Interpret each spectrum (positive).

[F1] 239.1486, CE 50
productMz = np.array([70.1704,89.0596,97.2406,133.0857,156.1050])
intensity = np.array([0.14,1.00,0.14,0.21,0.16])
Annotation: C10H23O6+; most likely C10H22O6 as [M+H]+. No structure assigned. RT 6.0 min.
Possible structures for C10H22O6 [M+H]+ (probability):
  pentaethylene glycol, OCCOCCOCCOCCOCCO (0.46)
  other (0.54)
Peak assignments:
  89.0596 C4H9O2+
  133.0857 C6H13O3+

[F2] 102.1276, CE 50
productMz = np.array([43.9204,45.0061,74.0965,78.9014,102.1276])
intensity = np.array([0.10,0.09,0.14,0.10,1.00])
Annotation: C6H16N+; most likely C6H15N as [M+H]+. No structure assigned. RT 6.1 min.

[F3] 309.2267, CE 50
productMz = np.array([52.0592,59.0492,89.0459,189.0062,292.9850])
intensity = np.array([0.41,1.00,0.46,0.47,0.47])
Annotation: Tentatively PPG (5), CC(O)COC(C)COC(C)COC(C)COC(C)CO or a related isomer (C15H32O6, [M+H]+). RT 6.0 min.

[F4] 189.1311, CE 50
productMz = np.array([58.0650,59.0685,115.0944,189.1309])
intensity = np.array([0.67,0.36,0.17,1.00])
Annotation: Composition C9H18NO3+; not identified further. The selected precursor is its M+1 isotope peak. RT 6.0 min.

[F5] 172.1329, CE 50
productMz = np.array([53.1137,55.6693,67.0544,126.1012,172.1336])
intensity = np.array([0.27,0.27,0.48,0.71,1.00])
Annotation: Composition C9H18NO2+; not identified further. A better scan would help confirm this. RT 6.0 min.

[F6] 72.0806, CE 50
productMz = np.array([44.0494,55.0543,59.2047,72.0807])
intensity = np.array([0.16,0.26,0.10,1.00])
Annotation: C4H10N+; most likely C4H9N as [M+H]+. No structure assigned. RT 6.0 min.
Possible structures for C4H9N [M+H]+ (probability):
  Pyrrolidine, C1CCNC1 (0.34)
  butan-1-imine, CCCC=N (0.03)
  other (0.63)
Peak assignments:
  44.0494 C2H6N+ (loss of C2H4)
  55.0543 C4H7+ (loss of NH3)
  72.0807 C4H10N+ precursor

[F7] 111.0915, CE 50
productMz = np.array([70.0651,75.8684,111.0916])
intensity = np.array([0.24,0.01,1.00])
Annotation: Composition C6H11N2+; not identified further. A better scan would help confirm this. RT 6.0 min.
Peak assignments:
  70.0651 C4H8N+ (loss of C2H3N)
  111.0916 C6H11N2+ precursor

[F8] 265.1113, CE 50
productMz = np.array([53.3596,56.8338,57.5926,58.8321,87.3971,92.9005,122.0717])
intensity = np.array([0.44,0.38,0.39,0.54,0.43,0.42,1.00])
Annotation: Composition C12H17N4OS+; not identified further. A better scan would help confirm this. Some main peaks are unassigned, so the spectrum may be mixed. RT 6.0 min.

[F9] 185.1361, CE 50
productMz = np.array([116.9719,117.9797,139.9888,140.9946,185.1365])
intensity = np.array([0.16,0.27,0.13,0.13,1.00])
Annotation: Best ion formula, uncertain: C10H18NO2+. The selected precursor is its M+1 isotope peak. The spectrum may be mixed. RT 6.0 min.

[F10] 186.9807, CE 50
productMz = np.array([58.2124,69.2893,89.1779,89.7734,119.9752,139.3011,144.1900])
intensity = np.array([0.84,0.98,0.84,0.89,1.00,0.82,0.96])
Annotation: Reads as inorganic or metal-containing ion. A better scan would help confirm this. RT 6.0 min.

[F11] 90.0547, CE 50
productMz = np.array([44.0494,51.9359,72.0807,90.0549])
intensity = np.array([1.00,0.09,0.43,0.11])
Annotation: C3H8NO2+; most likely C3H7NO2 as [M+H]+. No structure assigned. RT 6.0 min.
Possible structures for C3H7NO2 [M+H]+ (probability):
  beta-Alanine, NCCC(=O)O (0.14)
  Alanine, CC(N)C(=O)O (0.04)
  Sarcosine, CNCC(=O)O (0.04)
  other (0.78)
Peak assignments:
  44.0494 C2H6N+ (loss of CH2O2)
  90.0549 C3H8NO2+ precursor

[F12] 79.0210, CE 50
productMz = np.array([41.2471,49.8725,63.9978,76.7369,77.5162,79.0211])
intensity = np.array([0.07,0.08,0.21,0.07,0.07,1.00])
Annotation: Composition C2H7OS+; not identified further. A better scan would help confirm this. RT 6.0 min.

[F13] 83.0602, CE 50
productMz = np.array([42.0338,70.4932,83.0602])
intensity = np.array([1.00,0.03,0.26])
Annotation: Composition C4H7N2+; not identified further. A better scan would help confirm this. RT 6.0 min.
Peak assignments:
  42.0338 C2H4N+ (loss of C2H3N)
  83.0602 C4H7N2+ precursor

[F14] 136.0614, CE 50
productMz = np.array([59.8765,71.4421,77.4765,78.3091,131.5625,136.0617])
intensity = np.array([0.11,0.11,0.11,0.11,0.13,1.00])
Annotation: Composition C5H6N5+; not identified further. A better scan would help confirm this. RT 6.0 min.

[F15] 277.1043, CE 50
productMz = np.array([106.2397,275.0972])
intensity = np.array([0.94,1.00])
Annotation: Composition C10H22KO6+; not identified further. Another ion of the same compound would help confirm this. Some main peaks are unassigned, so the spectrum may be mixed. RT 6.0 min.

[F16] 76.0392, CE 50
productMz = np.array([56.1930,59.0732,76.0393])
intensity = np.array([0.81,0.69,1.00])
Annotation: Composition C2H6NO2+; not identified further. A better scan would help confirm this. Some main peaks are unassigned, so the spectrum may be mixed. RT 6.0 min.

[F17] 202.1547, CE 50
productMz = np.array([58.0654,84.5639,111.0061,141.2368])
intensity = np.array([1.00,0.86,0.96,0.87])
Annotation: Best ion formula, uncertain: C9H20N3O2+. A better scan would help confirm this. RT 6.0 min.

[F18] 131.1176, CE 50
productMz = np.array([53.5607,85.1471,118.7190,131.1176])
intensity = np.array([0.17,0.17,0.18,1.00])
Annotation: Composition C6H15N2O+; not identified further. A better scan would help confirm this. RT 6.1 min.

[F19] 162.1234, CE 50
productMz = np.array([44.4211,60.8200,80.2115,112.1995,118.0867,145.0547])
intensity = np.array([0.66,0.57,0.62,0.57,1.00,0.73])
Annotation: Composition C6H16N3O2+; not identified further. A better scan would help confirm this. Some main peaks are unassigned, so the spectrum may be mixed. RT 6.0 min.

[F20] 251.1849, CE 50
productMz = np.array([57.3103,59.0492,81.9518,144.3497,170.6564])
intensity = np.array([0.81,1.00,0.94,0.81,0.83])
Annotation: Best ion formula, uncertain: C12H27O5+. A better scan would help confirm this. Some main peaks are unassigned, so the spectrum may be mixed. RT 6.0 min.

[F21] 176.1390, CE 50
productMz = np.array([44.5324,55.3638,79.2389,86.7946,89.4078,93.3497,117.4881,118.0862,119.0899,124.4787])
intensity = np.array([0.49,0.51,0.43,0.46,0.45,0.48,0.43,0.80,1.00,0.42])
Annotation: Best ion formula, uncertain: C7H18N3O2+. Some main peaks are unassigned, so the spectrum may be mixed. RT 6.0 min.

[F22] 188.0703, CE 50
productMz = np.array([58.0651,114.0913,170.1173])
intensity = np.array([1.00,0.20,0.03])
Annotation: Composition C11H10NO2+; not identified further. The spectrum may be mixed. RT 6.1 min.

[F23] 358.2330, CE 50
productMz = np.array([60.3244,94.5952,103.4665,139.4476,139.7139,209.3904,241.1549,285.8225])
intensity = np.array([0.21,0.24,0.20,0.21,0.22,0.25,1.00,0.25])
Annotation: Composition C17H32N3O5+; not identified further. A better scan would help confirm this. Some main peaks are unassigned, so the spectrum may be mixed. RT 6.0 min.

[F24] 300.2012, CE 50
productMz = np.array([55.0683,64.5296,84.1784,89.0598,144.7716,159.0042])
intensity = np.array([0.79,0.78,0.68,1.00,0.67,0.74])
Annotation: Best ion formula, uncertain: C12H30NO7+. A better scan would help confirm this. Some main peaks are unassigned, so the spectrum may be mixed. RT 6.0 min.

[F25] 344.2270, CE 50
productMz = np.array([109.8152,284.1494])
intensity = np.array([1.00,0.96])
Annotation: Best ion formula, uncertain: C14H34NO8+. A better scan would help confirm this. Some main peaks are unassigned, so the spectrum may be mixed. RT 6.0 min.

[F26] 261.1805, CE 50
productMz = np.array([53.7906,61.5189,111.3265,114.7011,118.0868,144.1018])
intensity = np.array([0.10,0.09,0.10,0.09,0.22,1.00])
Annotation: Composition C12H25N2O4+; not identified further. RT 6.0 min.
Peak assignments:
  118.0868 C5H12NO2+
  144.1018 C7H14NO2+

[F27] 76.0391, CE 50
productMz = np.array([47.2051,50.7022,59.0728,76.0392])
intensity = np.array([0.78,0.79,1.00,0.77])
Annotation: Composition C2H6NO2+; not identified further. A better scan would help confirm this. RT 6.0 min.

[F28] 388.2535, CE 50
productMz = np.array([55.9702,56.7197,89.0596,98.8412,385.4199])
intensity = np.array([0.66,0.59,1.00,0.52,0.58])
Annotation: Likely Octaethylene glycol, OCCOCCOCCOCCOCCOCCOCCOCCO (C16H34O9, [M+NH4]+). Some main peaks are unassigned, so the spectrum may be mixed. RT 6.0 min.

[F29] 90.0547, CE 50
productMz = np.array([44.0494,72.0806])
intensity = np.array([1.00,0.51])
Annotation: Tentatively Alanine, CC(N)C(=O)O (C3H7NO2, [M+H]+). RT 6.0 min.
Possible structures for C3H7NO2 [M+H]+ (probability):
  Alanine, CC(N)C(=O)O (0.50)
  Sarcosine, CNCC(=O)O (0.13)
  other (0.37)
Peak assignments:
  44.0494 C2H6N+ (loss of CH2O2)

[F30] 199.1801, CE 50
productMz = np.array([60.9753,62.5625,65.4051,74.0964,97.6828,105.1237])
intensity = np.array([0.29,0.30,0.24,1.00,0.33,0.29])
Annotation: C11H23N2O+; most likely C11H22N2O as [M+H]+. No structure assigned. Some main peaks are unassigned, so the spectrum may be mixed. RT 6.0 min.

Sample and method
Organism: Homo sapiens (uninfected)
Acquired on: Thermo Orbitrap Exploris 240
Sample: material: red blood cells; treatment: vehicle (DMSO); time: 8 h; health: uninfected; chromatography: HILIC; Atlantis Premier BEH Z-HILIC (100 x 2.1mm, 1.7um)
Dataset: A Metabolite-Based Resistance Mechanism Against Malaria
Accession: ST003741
